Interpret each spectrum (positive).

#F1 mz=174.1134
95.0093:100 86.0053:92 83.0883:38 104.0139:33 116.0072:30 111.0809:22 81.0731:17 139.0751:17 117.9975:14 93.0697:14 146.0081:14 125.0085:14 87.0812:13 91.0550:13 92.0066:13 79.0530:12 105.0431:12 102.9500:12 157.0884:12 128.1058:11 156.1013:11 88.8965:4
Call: Fragment formulas: 139.0751 C8H11O2+, 111.0809 C7H11O+. Ion C8H16NO3+, likely [M+NH4]+ of C8H12O3; structure open. Some main peaks are unassigned, so the spectrum may be mixed. Retention time: 2.3 min.

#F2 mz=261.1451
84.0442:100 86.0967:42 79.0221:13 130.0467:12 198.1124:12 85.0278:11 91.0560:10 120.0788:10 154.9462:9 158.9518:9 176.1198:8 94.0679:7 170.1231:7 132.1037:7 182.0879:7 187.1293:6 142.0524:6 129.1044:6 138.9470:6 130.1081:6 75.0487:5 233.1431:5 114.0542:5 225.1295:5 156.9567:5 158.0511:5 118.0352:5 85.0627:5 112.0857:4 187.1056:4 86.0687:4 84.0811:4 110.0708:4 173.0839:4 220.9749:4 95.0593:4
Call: Tentatively gamma-Glutamylleucine, CC(C)CC(NC(=O)CCC(N)C(=O)O)C(=O)O or a related isomer (C11H20N2O5, [M+H]+). Class: Carboxylic acids and derivatives. Retention time: 2.3 min.
Ranked candidates for C11H20N2O5 [M+H]+: gamma-Glutamylleucine, CC(C)CC(NC(=O)CCC(N)C(=O)O)C(=O)O 42%; gamma-Glu-Ile, CCC(C)C(NC(=O)CCC(N)C(=O)O)C(=O)O 20%; Glu-Leu, CC(C)CC(NC(=O)C(N)CCC(=O)O)C(=O)O 7%; other 31%

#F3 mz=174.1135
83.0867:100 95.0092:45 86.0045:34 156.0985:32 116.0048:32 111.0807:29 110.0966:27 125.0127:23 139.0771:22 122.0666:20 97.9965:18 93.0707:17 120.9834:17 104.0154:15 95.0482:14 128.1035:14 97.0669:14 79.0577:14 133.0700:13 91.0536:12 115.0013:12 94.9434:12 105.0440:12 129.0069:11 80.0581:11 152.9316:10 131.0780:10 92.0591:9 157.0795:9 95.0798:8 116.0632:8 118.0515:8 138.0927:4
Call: Ion C8H16NO3+, likely [M+H]+ of C8H15NO3; structure open. Some main peaks are unassigned, so the spectrum may be mixed. Retention time: 2.3 min.

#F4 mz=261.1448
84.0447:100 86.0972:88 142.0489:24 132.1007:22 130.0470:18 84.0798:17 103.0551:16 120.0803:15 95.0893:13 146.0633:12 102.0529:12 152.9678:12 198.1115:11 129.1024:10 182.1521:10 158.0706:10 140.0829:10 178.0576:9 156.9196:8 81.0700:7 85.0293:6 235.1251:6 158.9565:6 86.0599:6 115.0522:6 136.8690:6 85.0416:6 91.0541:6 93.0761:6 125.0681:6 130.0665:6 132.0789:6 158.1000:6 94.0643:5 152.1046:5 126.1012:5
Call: Likely gamma-Glutamylleucine, CC(C)CC(NC(=O)CCC(N)C(=O)O)C(=O)O or a close isomer (C11H20N2O5, [M+H]+). Class: Carboxylic acids and derivatives. Retention time: 2.3 min.
Ranked candidates for C11H20N2O5 [M+H]+: gamma-Glutamylleucine, CC(C)CC(NC(=O)CCC(N)C(=O)O)C(=O)O 29%; gamma-Glu-Ile, CCC(C)C(NC(=O)CCC(N)C(=O)O)C(=O)O 9%; other 62%

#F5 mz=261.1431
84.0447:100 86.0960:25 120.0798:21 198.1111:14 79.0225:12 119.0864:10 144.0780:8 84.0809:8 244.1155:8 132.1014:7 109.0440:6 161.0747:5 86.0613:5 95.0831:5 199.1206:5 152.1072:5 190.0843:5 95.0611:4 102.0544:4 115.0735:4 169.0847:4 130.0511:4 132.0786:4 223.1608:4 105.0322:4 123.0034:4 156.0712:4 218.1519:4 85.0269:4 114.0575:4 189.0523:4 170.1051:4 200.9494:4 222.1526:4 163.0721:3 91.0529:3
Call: Ion C11H21N2O5+, likely [M+H]+ of C11H20N2O5; structure open. Class: Carboxylic acids and derivatives. Retention time: 2.3 min.
Ranked candidates for C11H20N2O5 [M+H]+: gamma-Glutamylleucine, CC(C)CC(NC(=O)CCC(N)C(=O)O)C(=O)O 43%; gamma-Glu-Ile, CCC(C)C(NC(=O)CCC(N)C(=O)O)C(=O)O 11%; Glu-Leu, CC(C)CC(NC(=O)C(N)CCC(=O)O)C(=O)O 7%; 2-[[(4S)-4-amino-4-carboxybutanoyl]amino]hexanoic acid, CCCCC(NC(=O)CCC(N)C(=O)O)C(=O)O 3%; other 36%

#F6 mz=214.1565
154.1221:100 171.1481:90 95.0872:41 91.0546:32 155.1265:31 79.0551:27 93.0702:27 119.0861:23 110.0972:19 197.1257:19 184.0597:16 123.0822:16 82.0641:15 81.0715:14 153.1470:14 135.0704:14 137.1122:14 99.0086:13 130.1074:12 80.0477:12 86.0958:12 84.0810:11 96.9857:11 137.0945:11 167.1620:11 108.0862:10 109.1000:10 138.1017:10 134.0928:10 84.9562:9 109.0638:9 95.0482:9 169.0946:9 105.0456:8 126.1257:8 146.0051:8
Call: Tentative composition C10H20N3O2+. This spectrum alone may not be enough to confirm it. Retention time: 2.4 min.

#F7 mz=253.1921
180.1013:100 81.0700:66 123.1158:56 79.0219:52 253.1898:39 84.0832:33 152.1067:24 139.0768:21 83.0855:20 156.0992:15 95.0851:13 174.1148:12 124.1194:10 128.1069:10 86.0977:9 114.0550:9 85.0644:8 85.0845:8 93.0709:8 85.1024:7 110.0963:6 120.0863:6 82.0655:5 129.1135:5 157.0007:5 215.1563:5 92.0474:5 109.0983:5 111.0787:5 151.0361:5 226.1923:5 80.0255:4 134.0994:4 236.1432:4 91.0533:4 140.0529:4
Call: Tentative composition C14H25N2O2+. Retention time: 2.4 min.

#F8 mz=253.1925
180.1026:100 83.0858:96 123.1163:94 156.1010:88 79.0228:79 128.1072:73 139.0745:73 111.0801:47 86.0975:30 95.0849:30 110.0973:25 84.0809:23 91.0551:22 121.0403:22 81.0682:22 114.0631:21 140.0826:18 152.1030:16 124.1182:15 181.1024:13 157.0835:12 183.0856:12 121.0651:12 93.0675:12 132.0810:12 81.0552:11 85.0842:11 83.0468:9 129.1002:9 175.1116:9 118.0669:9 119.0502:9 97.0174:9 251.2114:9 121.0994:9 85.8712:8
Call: Tentative composition C14H25N2O2+. Retention time: 2.4 min.

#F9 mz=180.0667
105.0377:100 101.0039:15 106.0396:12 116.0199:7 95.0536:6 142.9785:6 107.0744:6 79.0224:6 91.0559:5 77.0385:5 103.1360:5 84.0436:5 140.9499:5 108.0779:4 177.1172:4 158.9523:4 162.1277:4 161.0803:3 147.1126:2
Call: Composition C9H10NO3+; not identified further. This scan alone may not settle the call. Some main peaks are unassigned, so the spectrum may be mixed. Retention time: 2.4 min.

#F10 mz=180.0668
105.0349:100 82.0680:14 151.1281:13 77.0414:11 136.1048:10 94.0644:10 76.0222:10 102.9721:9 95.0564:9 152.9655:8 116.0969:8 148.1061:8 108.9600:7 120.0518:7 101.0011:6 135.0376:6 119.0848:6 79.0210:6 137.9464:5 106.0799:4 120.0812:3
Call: Composition C9H10NO3+; not identified further. This scan alone may not settle the call. Retention time: 2.4 min.

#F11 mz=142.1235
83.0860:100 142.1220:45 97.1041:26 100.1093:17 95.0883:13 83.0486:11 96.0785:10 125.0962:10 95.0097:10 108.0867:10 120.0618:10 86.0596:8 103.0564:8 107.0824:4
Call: Composition C8H16NO+; not identified further. This scan alone may not settle the call. Retention time: 2.4 min.

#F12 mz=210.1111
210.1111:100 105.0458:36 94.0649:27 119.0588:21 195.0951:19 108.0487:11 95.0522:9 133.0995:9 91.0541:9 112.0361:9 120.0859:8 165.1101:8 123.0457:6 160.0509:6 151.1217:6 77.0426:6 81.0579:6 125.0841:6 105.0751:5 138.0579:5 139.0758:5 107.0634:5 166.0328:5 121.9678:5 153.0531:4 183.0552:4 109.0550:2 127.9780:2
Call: Composition C9H17NNaO3+; not identified further. This ion alone may not settle the call. Retention time: 2.5 min.

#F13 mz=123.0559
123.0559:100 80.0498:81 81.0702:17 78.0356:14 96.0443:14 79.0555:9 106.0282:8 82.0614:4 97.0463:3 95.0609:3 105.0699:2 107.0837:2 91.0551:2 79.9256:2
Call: Likely Nicotinamide, NC(=O)c1cccnc1 (C6H6N2O, [M+H]+). Class: Pyridines and derivatives. This scan alone may not settle the call. Retention time: 2.5 min.
Ranked candidates for C6H6N2O [M+H]+: Nicotinamide, NC(=O)c1cccnc1 85%; other 15%

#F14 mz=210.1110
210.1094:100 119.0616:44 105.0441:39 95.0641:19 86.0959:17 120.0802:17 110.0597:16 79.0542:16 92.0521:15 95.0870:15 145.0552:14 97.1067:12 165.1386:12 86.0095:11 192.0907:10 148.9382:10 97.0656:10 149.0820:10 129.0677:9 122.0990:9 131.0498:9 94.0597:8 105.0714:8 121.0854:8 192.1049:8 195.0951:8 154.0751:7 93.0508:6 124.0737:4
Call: Composition C9H17NNaO3+; not identified further. This ion alone may not settle the call. Retention time: 2.5 min.

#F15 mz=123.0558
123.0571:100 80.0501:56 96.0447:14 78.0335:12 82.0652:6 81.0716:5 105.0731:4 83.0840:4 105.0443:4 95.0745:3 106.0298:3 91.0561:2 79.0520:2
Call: Fragments: 96.0447 C5H6NO+, 80.0501 C5H6N+. Likely Nicotinamide, NC(=O)c1cccnc1 (C6H6N2O, [M+H]+). Retention time: 2.5 min.
Ranked candidates for C6H6N2O [M+H]+: Nicotinamide, NC(=O)c1cccnc1 87%; other 13%

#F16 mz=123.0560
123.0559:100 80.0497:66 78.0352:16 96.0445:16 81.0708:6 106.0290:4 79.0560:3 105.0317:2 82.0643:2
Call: Likely Nicotinamide, NC(=O)c1cccnc1 (C6H6N2O, [M+H]+). Retention time: 2.5 min.
Ranked candidates for C6H6N2O [M+H]+: Nicotinamide, NC(=O)c1cccnc1 89%; other 11%

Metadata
Source: Mus musculus
Acquired on: maXis
Material: footpad tissue
Title: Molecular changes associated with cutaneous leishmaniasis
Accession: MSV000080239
